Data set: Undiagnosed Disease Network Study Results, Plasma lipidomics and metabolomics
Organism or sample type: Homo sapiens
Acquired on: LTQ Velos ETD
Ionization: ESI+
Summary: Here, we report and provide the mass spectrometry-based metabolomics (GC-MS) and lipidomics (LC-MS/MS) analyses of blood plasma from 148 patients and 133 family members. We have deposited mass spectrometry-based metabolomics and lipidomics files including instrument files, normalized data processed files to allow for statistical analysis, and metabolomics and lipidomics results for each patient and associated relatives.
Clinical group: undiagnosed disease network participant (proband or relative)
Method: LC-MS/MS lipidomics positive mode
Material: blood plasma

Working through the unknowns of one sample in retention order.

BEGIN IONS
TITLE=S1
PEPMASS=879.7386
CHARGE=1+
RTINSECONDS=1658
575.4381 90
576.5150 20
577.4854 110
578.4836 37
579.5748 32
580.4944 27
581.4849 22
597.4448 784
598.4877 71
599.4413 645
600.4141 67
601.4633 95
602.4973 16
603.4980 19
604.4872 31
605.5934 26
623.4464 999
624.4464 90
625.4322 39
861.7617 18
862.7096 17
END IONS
Ion formula C55H100NaO6+; adduct and structure open. This scan alone may not settle the call.

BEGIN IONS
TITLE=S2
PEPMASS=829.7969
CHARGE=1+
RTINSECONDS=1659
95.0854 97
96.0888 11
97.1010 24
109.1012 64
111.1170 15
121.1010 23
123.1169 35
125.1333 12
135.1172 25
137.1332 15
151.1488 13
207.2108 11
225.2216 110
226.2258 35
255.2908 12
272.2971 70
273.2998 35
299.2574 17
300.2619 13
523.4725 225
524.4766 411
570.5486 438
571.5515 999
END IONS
Small ions: 109.1012 C8H13+, 95.0854 C7H11+.

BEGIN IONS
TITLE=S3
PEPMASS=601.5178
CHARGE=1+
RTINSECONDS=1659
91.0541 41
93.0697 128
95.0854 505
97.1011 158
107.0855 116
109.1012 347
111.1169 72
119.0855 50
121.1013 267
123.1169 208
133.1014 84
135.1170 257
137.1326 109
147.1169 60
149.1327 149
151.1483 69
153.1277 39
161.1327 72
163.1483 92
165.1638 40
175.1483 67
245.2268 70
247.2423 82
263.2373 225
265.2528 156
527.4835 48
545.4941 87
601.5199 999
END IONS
Ion formula probably C39H69O4+. Estimated probability 0.85.
Assigned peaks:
- m/z 91.0541 C7H7+
- m/z 93.0697 C7H9+
- m/z 95.0854 C7H11+
- m/z 97.1011 C7H13+
- m/z 107.0855 C8H11+
- m/z 109.1012 C8H13+
- m/z 111.1169 C8H15+
- m/z 119.0855 C9H11+
- m/z 121.1013 C9H13+
- m/z 123.1169 C9H15+
- m/z 133.1014 C10H13+
- m/z 135.1170 C10H15+
- m/z 137.1326 C10H17+
- m/z 147.1169 C11H15+
- m/z 149.1327 C11H17+
- m/z 151.1483 C11H19+
- m/z 153.1277 C10H17O+
- m/z 161.1327 C12H17+
- m/z 163.1483 C12H19+
- m/z 165.1638 C12H21+
- m/z 175.1483 C13H19+
- m/z 245.2268 C18H29+
- m/z 247.2423 C18H31+
- m/z 263.2373 C18H31O+
- m/z 265.2528 C18H33O+
- m/z 527.4835 C36H63O2+
- m/z 545.4941 C36H65O3+
- m/z 601.5199 C39H69O4+ (precursor)

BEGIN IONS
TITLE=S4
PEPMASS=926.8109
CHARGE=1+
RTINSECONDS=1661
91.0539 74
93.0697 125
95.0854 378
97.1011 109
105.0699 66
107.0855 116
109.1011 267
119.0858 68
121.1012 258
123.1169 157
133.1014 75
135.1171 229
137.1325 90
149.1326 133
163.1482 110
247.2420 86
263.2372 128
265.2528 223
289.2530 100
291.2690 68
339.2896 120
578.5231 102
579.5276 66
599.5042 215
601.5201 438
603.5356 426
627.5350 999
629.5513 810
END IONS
Ion formula probably C59H108NO6+.
Assigned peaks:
- m/z 91.0539 C7H7+
- m/z 93.0697 C7H9+
- m/z 95.0854 C7H11+
- m/z 97.1011 C7H13+
- m/z 105.0699 C8H9+
- m/z 107.0855 C8H11+
- m/z 109.1011 C8H13+
- m/z 119.0858 C9H11+
- m/z 121.1012 C9H13+
- m/z 123.1169 C9H15+
- m/z 133.1014 C10H13+
- m/z 135.1171 C10H15+
- m/z 137.1325 C10H17+
- m/z 149.1326 C11H17+
- m/z 163.1482 C12H19+
- m/z 247.2420 C18H31+
- m/z 263.2372 C18H31O+
- m/z 265.2528 C18H33O+
- m/z 289.2530 C20H33O+
- m/z 291.2690 C20H35O+
- m/z 339.2896 C21H39O3+
- m/z 599.5042 C39H67O4+
- m/z 601.5201 C39H69O4+
- m/z 603.5356 C39H71O4+
- m/z 627.5350 C41H71O4+
- m/z 629.5513 C41H73O4+

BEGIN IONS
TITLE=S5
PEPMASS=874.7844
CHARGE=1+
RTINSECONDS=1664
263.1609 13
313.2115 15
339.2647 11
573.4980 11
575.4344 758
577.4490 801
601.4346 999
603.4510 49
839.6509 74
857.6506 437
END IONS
Ion formula C55H104NO6+; adduct and structure open. This scan alone may not settle the call. Much of the strong signal is not assigned to this ion.

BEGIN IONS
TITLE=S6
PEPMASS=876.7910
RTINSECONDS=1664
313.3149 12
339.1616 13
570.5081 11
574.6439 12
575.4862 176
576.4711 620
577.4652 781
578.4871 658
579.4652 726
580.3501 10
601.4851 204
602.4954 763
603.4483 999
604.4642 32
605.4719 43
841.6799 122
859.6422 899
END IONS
Ion formula probably C55H104NO6+. The selected precursor is its M+2 isotope peak.

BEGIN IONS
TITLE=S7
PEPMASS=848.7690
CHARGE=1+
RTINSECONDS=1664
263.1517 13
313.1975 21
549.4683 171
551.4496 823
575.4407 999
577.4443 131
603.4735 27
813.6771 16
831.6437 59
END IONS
Ion formula probably C53H102NO6+. This scan alone may not settle the call. Much of the strong signal is not assigned to this ion.

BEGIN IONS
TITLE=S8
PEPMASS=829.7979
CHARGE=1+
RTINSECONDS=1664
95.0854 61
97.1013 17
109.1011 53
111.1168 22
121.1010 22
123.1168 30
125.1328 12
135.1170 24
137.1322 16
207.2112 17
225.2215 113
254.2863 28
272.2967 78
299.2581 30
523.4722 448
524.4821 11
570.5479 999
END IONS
Small ions: 109.1011 C8H13+, 95.0854 C7H11+.

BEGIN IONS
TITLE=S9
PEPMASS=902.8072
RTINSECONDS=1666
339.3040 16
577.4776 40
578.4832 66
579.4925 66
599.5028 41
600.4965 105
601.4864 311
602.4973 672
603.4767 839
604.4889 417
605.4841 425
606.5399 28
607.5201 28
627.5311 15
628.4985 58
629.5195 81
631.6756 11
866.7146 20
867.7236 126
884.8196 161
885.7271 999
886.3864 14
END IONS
Ion formula probably C57H106NO6+. The selected precursor is its M+2 isotope peak.

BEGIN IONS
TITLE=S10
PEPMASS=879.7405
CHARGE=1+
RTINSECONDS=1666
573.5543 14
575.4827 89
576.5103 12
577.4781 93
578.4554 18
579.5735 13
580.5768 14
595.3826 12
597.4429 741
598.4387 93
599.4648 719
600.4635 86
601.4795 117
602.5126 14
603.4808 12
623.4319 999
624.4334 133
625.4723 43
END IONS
Ion formula C55H100NaO6+; adduct and structure open. Another ion of the same compound would help confirm this.

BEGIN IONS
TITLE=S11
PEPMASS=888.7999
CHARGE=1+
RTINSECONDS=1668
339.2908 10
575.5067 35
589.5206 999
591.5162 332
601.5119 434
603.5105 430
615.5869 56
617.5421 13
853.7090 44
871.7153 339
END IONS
Ion formula probably C56H106NO6+.

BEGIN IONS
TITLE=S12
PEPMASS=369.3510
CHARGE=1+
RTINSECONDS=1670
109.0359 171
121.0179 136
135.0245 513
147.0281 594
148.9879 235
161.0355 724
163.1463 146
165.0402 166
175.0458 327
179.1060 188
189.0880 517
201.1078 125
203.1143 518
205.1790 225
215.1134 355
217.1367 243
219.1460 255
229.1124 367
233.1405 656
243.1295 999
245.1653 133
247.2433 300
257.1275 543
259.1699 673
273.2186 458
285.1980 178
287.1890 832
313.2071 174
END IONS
Ion formula C27H45+; adduct and structure open. This scan alone may not settle the call. Much of the strong signal is not assigned to this ion.

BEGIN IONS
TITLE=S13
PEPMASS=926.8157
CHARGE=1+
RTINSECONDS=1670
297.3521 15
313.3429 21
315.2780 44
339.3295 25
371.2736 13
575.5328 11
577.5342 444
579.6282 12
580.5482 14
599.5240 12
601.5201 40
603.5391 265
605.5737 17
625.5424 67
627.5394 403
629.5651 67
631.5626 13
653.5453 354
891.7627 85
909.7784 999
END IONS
Ion formula C59H108NO6+; adduct and structure open.

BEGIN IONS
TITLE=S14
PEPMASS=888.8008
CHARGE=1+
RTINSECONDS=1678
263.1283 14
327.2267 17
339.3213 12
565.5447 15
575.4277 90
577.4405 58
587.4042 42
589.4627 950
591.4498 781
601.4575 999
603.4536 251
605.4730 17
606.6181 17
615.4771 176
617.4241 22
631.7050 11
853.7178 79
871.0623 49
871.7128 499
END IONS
Ion formula C56H106NO6+; adduct and structure open. This scan alone may not settle the call. Much of the strong signal is not assigned to this ion.

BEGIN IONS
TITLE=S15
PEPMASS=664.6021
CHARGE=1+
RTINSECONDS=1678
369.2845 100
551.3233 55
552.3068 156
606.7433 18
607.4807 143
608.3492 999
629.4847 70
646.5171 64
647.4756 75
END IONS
Ion formula probably C45H78NO2+. This scan alone may not settle the call. Much of the strong signal is not assigned to this ion.

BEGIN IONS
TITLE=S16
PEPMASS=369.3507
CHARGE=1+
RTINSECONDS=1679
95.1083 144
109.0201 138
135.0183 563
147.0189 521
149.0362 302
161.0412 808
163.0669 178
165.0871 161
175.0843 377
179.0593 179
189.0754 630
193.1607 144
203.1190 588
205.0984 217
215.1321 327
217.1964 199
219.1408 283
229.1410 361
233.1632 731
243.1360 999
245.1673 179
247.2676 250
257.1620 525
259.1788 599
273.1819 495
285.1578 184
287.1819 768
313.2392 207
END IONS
Ion formula C27H45+; adduct and structure open. This scan alone may not settle the call. Much of the strong signal is not assigned to this ion.

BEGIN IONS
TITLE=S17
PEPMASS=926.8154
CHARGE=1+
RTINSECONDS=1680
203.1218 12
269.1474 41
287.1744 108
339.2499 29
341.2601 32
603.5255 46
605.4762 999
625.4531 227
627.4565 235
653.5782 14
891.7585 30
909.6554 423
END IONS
Ion formula probably C59H108NO6+.
Assigned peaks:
- m/z 605.4762 C37H65O6+

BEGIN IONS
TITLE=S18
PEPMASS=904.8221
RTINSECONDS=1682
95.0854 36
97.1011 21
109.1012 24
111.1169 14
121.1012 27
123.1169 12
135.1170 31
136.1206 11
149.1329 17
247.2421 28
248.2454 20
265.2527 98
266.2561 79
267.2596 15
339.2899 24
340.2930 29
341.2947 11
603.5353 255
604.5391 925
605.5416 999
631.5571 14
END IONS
Ion formula C57H108NO6+; adduct and structure open. The selected precursor is its M+2 isotope peak.

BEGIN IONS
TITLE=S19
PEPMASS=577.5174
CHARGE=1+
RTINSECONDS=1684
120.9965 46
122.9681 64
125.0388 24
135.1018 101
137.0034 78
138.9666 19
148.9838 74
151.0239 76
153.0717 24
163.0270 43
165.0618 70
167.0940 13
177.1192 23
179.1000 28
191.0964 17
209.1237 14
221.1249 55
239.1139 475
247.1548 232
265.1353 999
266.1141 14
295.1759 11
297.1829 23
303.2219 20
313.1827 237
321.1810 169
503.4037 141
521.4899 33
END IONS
Ion formula C37H69O4+; adduct and structure open. This scan alone may not settle the call. Much of the strong signal is not assigned to this ion.
